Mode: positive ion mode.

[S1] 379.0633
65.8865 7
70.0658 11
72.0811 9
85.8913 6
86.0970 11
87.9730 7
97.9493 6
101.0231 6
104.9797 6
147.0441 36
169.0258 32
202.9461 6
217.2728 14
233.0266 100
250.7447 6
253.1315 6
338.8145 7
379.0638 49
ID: Fragments with one fitting formula: 101.0231 C4H5O3+, 86.0970 C5H12N+, 72.0811 C4H10N+, 70.0658 C4H8N+. Formula: undetermined. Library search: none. RT 5.8 min.

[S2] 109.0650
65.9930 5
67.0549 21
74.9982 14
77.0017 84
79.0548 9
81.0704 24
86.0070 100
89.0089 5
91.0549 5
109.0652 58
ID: C7H9O+; most likely C7H8O as [M+H]+. No structure assigned. Some main peaks are unassigned, so the spectrum may be mixed. RT 6.5 min.

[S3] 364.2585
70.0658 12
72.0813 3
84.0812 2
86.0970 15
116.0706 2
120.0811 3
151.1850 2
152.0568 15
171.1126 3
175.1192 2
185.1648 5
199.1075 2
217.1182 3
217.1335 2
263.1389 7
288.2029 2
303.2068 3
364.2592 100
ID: Fragments with one fitting formula: 120.0811 C8H10N+, 116.0706 C5H10NO2+, 86.0970 C5H12N+, 84.0812 C5H10N+, 72.0813 C4H10N+, 70.0658 C4H8N+. Formula: undetermined. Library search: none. RT 5.4 min.

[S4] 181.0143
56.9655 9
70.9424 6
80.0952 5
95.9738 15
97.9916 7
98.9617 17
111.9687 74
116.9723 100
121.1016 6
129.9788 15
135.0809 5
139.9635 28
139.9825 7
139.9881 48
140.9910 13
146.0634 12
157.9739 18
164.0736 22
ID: Likely inorganic or metal-containing ion. (p = 0.80). RT 5.3 min.

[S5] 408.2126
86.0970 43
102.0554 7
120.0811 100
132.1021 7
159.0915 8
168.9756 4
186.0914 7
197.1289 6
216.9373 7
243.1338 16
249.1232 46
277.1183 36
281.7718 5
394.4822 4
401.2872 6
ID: C20H30N3O6+; most likely C20H29N3O6 as [M+H]+. No structure assigned. Class: Polypeptides. (p = 0.97). RT 6.3 min.
Annotated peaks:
86.0970 C5H12N+
102.0554 C4H8NO2+
120.0811 C8H10N+
132.1021 C6H14NO2+
159.0915 C10H11N2+
186.0914 C12H12NO+
197.1289 C10H17N2O2+
243.1338 C11H19N2O4+
249.1232 C13H17N2O3+
277.1183 C14H17N2O4+
Candidates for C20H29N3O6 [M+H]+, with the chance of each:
Phe-Glu-Leu, CC(C)CC(NC(=O)C(CCC(=O)O)NC(=O)C(N)Cc1ccccc1)C(=O)O, p=30%
Phe-Glu-Ile, CCC(C)C(NC(=O)C(CCC(=O)O)NC(=O)C(N)Cc1ccccc1)C(=O)O, p=14%
not listed, p=56%

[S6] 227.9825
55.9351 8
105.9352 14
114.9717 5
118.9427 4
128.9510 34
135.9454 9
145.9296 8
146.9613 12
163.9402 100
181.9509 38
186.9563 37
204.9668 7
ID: Likely inorganic or metal-containing ion. (p = 0.80). RT 5.5 min.

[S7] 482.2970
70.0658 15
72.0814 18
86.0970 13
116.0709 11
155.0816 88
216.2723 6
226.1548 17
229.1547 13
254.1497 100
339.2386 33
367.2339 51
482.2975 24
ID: C23H40N5O6+; most likely C23H39N5O6 as [M+H]+. No structure assigned. Class: Polypeptides. (p = 0.97). RT 5.9 min.
Annotated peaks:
70.0658 C4H8N+
72.0814 C4H10N+
86.0970 C5H12N+
116.0709 C5H10NO2+
155.0816 C7H11N2O2+
226.1548 C11H20N3O2+
229.1547 C11H21N2O3+
367.2339 C18H31N4O4+
482.2975 C23H40N5O6+ (precursor)

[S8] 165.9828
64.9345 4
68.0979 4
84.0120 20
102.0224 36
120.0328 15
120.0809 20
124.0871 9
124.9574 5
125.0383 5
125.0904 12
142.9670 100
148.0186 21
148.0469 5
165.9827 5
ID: Reads as iron adduct ion (FeC5H6N2O+). (p = 0.97). RT 5.8 min.

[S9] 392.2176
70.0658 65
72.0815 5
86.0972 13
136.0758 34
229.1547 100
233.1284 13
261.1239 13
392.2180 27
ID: Tentatively Tyr-Pro-Ile, CCC(C)C(NC(=O)C1CCCN1C(=O)C(N)Cc1ccc(O)cc1)C(=O)O or a related isomer (C20H29N3O5, [M+H]+). (p = 0.53). RT 5.6 min.
Annotated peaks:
70.0658 C4H8N+
72.0815 C4H10N+
86.0972 C5H12N+
136.0758 C8H10NO+
229.1547 C11H21N2O3+
233.1284 C13H17N2O2+
261.1239 C14H17N2O3+
392.2180 C20H30N3O5+ (precursor)
Candidates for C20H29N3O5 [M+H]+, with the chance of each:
Tyr-Pro-Ile, CCC(C)C(NC(=O)C1CCCN1C(=O)C(N)Cc1ccc(O)cc1)C(=O)O, p=18%
Tyr-Pro-Leu, CC(C)CC(NC(=O)C1CCCN1C(=O)C(N)Cc1ccc(O)cc1)C(=O)O, p=18%
not listed, p=64%

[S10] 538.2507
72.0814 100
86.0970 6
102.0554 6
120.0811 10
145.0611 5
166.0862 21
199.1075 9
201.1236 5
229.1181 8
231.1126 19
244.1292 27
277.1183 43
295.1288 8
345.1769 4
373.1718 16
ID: Fragments with one fitting formula: 120.0811 C8H10N+, 102.0554 C4H8NO2+, 86.0970 C5H12N+, 72.0814 C4H10N+. Formula: undetermined. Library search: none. RT 5.8 min.

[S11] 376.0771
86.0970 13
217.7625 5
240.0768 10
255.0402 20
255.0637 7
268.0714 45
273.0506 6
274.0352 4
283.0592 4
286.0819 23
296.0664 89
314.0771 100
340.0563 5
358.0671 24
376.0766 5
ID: Best ion formula, uncertain: C16H14N3O8+. (p = 0.51). RT 5.7 min.
Annotated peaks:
240.0768 C13H10N3O2+
255.0402 C13H7N2O4+
273.0506 C13H9N2O5+
274.0352 C13H8NO6+
296.0664 C15H10N3O4+ (loss of CH4O4)
314.0771 C15H12N3O5+ (loss of CH2O3)
340.0563 C16H10N3O6+ (loss of 2 H2O)
358.0671 C16H12N3O7+ (loss of H2O)
376.0766 C16H14N3O8+ (precursor)

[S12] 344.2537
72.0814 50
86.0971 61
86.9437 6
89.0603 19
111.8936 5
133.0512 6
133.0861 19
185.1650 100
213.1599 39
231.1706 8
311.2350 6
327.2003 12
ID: Tentatively Val-Leu-Ile, CCC(C)C(NC(=O)C(CC(C)C)NC(=O)C(N)C(C)C)C(=O)O or a related isomer (C17H33N3O4, [M+H]+). Class: Polypeptides. (p = 0.51). RT 6.1 min.
Annotated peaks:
72.0814 C4H10N+
86.0971 C5H12N+
185.1650 C10H21N2O+
213.1599 C11H21N2O2+
231.1706 C11H23N2O3+
Candidates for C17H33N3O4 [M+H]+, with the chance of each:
Val-Ile-Ile, CCC(C)C(NC(=O)C(NC(=O)C(N)C(C)C)C(C)CC)C(=O)O, p=6%
Val-Ile-Leu, CCC(C)C(NC(=O)C(N)C(C)C)C(=O)NC(CC(C)C)C(=O)O, p=4%
Val-Leu-Ile, CCC(C)C(NC(=O)C(CC(C)C)NC(=O)C(N)C(C)C)C(=O)O, p=3%
not listed, p=87%

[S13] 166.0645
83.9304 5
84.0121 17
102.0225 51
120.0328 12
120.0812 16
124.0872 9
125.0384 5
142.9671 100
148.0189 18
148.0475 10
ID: Formula: undetermined. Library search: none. RT 5.9 min.

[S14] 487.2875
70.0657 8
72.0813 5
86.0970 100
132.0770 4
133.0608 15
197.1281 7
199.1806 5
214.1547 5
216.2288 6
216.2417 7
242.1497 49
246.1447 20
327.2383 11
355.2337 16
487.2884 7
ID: C21H39N6O7+; most likely C21H38N6O7 as [M+H]+. No structure assigned. Class: Polypeptides. (p = 0.86). RT 5.5 min.
Annotated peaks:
70.0657 C4H8N+
72.0813 C4H10N+
86.0970 C5H12N+
132.0770 C4H10N3O2+
133.0608 C4H9N2O3+
199.1806 C11H23N2O+
487.2884 C21H39N6O7+ (precursor)

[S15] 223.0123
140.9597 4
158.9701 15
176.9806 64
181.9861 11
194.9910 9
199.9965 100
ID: Likely metal adduct ion. (p = 0.66). RT 5.4 min.

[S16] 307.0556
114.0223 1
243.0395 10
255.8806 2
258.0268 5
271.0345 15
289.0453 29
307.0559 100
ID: Mass differences fit H2O to 289.0453, 2 H2O to 271.0345, CH2O2 + H2O to 243.0395. Tentative formulas, best first: C9H17NaO8P+ (71% of fragment height). The first would be C9H17O8P as [M+Na]+. If C9H17NaO8P+: main product ions: 289.0453 C9H15NaO7P+, 243.0395 C8H13NaO5P+. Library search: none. RT 5.5 min.

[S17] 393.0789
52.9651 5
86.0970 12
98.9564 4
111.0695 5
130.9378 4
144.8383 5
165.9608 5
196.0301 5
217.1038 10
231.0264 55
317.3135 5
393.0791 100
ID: Mass differences fit C6H10O5 to 231.0264. Fragments with one fitting formula: 86.0970 C5H12N+. Formula: undetermined. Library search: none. RT 6.2 min.

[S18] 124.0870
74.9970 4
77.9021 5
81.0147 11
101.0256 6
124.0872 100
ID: Best ion formula, uncertain: C6H10N3+. RT 5.4 min.

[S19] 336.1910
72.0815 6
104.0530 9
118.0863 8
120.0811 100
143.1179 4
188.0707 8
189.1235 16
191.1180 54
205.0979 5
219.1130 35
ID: Tentatively Ala-Phe-Val, CC(N)C(=O)NC(Cc1ccccc1)C(=O)NC(C(=O)O)C(C)C or a related isomer (C17H25N3O4, [M+H]+). (p = 0.52). RT 5.6 min.
Annotated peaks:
72.0815 C4H10N+
118.0863 C5H12NO2+
120.0811 C8H10N+
143.1179 C7H15N2O+
188.0707 C11H10NO2+
189.1235 C8H17N2O3+
191.1180 C11H15N2O+
205.0979 C11H13N2O2+
219.1130 C12H15N2O2+

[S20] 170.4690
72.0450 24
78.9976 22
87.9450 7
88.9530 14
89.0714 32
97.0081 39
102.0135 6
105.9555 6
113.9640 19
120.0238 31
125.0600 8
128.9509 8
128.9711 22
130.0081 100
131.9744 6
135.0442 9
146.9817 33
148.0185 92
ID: Formula: undetermined. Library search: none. RT 6.5 min.

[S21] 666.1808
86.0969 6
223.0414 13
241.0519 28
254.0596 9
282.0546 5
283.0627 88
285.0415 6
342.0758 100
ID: Mass differences fit C12H20O10 to 342.0758. Fragments with one fitting formula: 86.0969 C5H12N+. Formula: undetermined. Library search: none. RT 6.6 min.

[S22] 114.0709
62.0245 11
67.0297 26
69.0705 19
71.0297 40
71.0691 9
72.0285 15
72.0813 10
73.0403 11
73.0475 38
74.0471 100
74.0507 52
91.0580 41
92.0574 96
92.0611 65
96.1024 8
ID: Formula: undetermined. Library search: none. RT 5.9 min.

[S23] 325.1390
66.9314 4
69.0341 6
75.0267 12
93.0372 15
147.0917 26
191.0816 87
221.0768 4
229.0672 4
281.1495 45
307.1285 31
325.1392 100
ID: C15H21N2O6+; most likely C15H20N2O6 as [M+H]+. No structure assigned. (p = 0.71). RT 6.2 min.
Annotated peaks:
69.0341 C4H5O+
147.0917 C9H11N2+
191.0816 C10H11N2O2+
221.0768 C7H13N2O6+
281.1495 C14H21N2O4+ (loss of CO2)
325.1392 C15H21N2O6+ (precursor)
Candidates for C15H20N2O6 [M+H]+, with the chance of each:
Quinoxalinedione + 2Methyl +, Cc1cc2[nH]c(=O)c(=O)n(CC(O)C(O)C(O)CO)c2cc1C, p=20%
Cc1cc2nc(C(=O)O)n(CC(O)C(O)C(O)CO)c2cc1C (in silico), p=16%
not listed, p=64%

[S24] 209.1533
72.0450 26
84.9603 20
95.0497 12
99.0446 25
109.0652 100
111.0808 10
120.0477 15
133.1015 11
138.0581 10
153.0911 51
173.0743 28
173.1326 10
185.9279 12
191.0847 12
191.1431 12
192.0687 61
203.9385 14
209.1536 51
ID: C13H21O2+; most likely C13H20O2 as [M+H]+. No structure assigned. (p = 0.76). RT 6.5 min.
Annotated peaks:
95.0497 C6H7O+
99.0446 C5H7O2+
109.0652 C7H9O+
111.0808 C7H11O+ (loss of C6H10O)
133.1015 C10H13+ (loss of C3H8O2)
153.0911 C9H13O2+ (loss of C4H8)
173.1326 C13H17+ (loss of 2 H2O)
191.1431 C13H19O+ (loss of H2O)
209.1536 C13H21O2+ (precursor)

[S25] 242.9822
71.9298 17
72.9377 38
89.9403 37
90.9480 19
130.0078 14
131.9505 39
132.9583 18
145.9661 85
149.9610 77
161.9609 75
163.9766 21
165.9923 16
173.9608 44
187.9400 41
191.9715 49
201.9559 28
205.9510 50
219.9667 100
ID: Likely inorganic or metal-containing ion. (p = 0.80). RT 6.3 min.

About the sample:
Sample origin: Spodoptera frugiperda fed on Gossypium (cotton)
MS platform: Q Exactive
Preparation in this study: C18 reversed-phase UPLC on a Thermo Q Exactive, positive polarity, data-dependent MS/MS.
Material: larval midgut content
Method: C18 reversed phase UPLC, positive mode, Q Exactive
Study: Massive Cotton pos gutcontent faeces
